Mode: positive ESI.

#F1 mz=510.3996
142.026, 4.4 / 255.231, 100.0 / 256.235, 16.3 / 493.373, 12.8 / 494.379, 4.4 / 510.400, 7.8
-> Tentatively CCCCCCCCCCCCCC(=O)OCCOCCOCCOCCOCCOCCO or a related isomer (C26H52O8, [M+NH4]+). Likely class: Fatty Acyls. Estimated probability 0.60. RT 7.0 min.
Fragment ions: 255.231 C16H31O2+ | 493.373 C26H53O8+ (NH3 lost) | 510.400 C26H56NO8+ (precursor)
Possible structures for C26H52O8 [M+NH4]+ (probability): CCCCCCCCCCCCCC(=O)OCCOCCOCCOCCOCCOCCO, p=60% | other, p=40%

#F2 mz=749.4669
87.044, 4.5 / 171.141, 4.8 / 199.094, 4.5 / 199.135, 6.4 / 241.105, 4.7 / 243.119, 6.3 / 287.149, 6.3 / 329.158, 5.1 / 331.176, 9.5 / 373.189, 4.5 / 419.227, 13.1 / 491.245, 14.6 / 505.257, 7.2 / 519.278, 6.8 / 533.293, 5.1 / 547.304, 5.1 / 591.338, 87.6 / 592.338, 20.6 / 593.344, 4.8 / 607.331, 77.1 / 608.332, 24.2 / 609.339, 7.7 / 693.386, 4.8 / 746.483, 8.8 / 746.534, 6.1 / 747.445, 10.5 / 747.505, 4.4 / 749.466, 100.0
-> Best ion formula, uncertain: C36H70NaO14+. Estimated probability 0.58. RT 7.0 min.
Fragment ions: 87.044 C4H7O2+ | 199.094 C8H16NaO4+ | 243.119 C10H20NaO5+ | 287.149 C14H23O6+ | 331.176 C16H27O7+ | 491.245 C21H40NaO11+ | 505.257 C22H42NaO11+ | 519.278 C23H44NaO11+ | 533.293 C24H46NaO11+ | 547.304 C25H48NaO11+ | 591.338 C27H52NaO12+ | 607.331 C27H52NaO13+ | 609.339 C27H54NaO13+ | 749.466 C36H70NaO14+ (precursor)

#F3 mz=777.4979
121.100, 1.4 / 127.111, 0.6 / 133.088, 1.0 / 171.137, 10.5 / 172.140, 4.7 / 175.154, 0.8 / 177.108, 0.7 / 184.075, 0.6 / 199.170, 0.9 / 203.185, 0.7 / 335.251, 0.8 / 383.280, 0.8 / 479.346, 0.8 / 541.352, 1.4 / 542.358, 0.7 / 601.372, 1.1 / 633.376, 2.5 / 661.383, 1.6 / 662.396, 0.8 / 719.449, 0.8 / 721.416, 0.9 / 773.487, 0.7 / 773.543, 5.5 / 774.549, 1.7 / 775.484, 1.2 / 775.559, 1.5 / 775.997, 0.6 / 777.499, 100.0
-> Best ion formula, uncertain: C38H74NaO14+. Estimated probability 0.72. RT 7.0 min.
Fragment ions: 121.100 C9H13+ | 127.111 C8H15O+ | 171.137 C10H19O2+ | 199.170 C12H23O2+ | 383.280 C22H39O5+ | 541.352 C26H53O11+ | 601.372 C28H57O13+ | 633.376 C30H58NaO12+ | 777.499 C38H74NaO14+ (precursor)
Possible structures for C38H74O14 [M+Na]+ (probability): CCCCCCCC(=O)OCCOCCOCCOCCOCCOCCOCCOCCOCCOCCOCCOC(=O)CCCCCCC, p=30% | CCCCC(CC)C(=O)OCCOCCOCCOCCOCCOCCOCCOCCOCCOCCOCCOC(=O)C(CC)CCCC, p=13% | CCCCCCCC(=O)OCCOCCOCCOCCOCCOCCOCCOCCOCCOCCOCCOC(=O)C(CC)CCCC, p=5% | other, p=52%

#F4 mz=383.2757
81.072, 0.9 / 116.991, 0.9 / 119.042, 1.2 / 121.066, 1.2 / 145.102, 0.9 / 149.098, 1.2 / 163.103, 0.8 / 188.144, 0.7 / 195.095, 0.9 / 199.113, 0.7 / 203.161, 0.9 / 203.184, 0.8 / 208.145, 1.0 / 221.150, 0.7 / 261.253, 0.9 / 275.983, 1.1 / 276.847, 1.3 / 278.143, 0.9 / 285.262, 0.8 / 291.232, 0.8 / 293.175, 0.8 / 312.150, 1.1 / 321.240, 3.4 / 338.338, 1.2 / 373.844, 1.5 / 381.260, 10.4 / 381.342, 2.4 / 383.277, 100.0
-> Best ion formula, uncertain: C22H39O5+. A better scan would help confirm this. RT 7.0 min.

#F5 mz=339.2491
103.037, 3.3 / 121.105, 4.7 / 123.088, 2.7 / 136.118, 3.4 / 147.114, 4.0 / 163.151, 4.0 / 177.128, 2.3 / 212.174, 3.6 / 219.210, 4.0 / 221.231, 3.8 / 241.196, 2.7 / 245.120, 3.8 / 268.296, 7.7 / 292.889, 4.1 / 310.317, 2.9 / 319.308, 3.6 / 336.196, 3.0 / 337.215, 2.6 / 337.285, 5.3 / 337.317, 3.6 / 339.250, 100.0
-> Best ion formula, uncertain: C18H36NaO4+. A better scan would help confirm this. RT 7.0 min.

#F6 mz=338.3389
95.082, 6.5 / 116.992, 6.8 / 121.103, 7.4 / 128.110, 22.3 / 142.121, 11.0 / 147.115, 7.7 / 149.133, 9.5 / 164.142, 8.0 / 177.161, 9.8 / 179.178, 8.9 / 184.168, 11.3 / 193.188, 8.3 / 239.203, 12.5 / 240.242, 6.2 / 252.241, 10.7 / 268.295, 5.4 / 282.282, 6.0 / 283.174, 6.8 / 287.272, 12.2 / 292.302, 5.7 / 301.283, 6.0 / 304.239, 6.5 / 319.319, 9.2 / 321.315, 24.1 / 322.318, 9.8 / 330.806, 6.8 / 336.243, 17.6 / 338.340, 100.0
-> The ion is C22H44NO+. A better scan would help confirm this. RT 7.1 min.

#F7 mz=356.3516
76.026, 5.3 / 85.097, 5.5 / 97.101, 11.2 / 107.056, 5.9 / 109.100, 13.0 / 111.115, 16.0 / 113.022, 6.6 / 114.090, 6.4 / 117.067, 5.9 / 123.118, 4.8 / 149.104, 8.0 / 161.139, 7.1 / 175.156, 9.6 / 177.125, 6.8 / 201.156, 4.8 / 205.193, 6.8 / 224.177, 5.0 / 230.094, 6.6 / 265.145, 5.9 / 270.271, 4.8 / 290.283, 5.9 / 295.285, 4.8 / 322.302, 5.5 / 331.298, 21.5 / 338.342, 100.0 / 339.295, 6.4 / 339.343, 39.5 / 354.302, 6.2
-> C22H46NO2+; most likely C22H45NO2 as [M+H]+. No structure assigned. Estimated probability 0.82. RT 7.1 min.
Fragment ions: 97.101 C7H13+ | 109.100 C8H13+ | 111.115 C8H15+ | 114.090 C6H12NO+ | 123.118 C9H15+ | 290.283 C20H36N+ (C2H10O2 lost) | 338.342 C22H44NO+ (H2O lost)

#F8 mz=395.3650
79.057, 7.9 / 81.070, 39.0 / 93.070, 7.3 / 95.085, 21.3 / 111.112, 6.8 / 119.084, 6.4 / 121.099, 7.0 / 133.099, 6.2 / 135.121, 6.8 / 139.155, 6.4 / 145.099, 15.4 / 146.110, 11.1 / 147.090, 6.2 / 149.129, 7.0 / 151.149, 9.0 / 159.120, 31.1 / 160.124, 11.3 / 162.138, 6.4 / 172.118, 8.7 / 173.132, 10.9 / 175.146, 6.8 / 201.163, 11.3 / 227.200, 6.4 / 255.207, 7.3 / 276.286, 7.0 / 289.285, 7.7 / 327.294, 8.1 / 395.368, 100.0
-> Small ions: 173.132 C13H17+, 93.070 C7H9+, 81.070 C6H9+. RT 7.1 min.

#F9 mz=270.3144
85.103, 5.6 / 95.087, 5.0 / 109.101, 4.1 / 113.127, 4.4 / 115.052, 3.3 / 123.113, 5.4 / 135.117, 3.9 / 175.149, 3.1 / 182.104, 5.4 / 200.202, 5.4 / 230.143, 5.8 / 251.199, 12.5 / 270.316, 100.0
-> Best ion formula, uncertain: C18H40N+. A better scan would help confirm this. RT 7.1 min.

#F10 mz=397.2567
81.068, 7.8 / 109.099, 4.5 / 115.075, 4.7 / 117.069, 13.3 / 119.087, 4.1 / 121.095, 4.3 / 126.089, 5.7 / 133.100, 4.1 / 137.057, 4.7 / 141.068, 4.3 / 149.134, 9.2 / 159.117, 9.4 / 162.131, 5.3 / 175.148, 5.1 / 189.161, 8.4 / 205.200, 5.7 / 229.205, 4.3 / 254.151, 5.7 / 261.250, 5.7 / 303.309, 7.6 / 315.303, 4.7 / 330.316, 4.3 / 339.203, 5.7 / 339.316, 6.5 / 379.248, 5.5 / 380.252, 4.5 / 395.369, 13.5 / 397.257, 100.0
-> Best ion formula, uncertain: C20H38NaO6+. Another ion of the same compound would help confirm this. RT 7.1 min.

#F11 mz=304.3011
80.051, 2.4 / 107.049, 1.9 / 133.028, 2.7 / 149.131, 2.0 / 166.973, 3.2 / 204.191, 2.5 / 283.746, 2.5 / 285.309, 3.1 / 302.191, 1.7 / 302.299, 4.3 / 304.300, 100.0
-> The ion is C21H38N+. A better scan would help confirm this. RT 7.1 min.

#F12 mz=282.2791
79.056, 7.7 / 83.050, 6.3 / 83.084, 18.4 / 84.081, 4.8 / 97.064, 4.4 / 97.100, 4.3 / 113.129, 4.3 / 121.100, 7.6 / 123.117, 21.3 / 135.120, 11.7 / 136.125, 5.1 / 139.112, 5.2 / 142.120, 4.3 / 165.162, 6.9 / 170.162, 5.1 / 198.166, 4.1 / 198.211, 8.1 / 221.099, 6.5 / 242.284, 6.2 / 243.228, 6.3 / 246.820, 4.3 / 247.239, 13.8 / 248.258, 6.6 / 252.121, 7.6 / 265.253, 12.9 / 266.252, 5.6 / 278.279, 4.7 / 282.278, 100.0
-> The ion is C18H36NO+. RT 7.2 min.

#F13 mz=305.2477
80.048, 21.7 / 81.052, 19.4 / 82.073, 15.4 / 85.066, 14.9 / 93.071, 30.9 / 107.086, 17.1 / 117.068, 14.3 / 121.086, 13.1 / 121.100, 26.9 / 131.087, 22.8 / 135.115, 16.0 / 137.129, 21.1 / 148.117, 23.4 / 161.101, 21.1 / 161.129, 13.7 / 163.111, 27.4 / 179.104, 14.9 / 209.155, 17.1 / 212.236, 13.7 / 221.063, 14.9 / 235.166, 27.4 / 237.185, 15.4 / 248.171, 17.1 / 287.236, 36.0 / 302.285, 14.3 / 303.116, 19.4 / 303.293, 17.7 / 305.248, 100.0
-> The ion is C20H33O2+. RT 7.2 min.

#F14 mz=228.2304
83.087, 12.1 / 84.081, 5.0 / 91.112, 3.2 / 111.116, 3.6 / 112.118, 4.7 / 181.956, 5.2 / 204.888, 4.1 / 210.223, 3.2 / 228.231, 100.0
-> Best ion formula, uncertain: C14H30NO+. A better scan would help confirm this. RT 7.2 min.

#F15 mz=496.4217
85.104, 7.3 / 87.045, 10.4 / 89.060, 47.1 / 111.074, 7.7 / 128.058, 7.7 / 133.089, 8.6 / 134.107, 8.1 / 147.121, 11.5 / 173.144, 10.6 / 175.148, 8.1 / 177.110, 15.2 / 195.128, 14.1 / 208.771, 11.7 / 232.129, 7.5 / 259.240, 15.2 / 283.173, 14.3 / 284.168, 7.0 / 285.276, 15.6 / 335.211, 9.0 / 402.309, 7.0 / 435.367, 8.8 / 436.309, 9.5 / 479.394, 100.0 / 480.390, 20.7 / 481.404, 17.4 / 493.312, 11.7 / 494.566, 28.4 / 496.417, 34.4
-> Best ion formula, uncertain: C26H58NO7+. A better scan would help confirm this. Estimated probability 0.73. RT 7.3 min.
Fragment ions: 87.045 C4H7O2+ | 175.148 C13H19+ | 259.240 C19H31+ | 283.173 C12H27O7+ | 284.168 C11H26NO7+ | 435.367 C24H51O6+ (C2H7NO lost) | 479.394 C26H55O7+ (NH3 lost) | 480.390 C25H54NO7+ (CH4 lost) | 496.417 C26H58NO7+ (precursor)

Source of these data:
Organism: Homo sapiens
Instrument: maXis impact HD
Study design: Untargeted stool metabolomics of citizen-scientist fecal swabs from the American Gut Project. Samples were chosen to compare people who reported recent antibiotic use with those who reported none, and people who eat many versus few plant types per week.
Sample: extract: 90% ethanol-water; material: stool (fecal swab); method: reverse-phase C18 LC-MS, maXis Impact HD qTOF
Project: American Gut Phase 1 - Metabolomics
Keywords: human, stool, fecal, metabolome
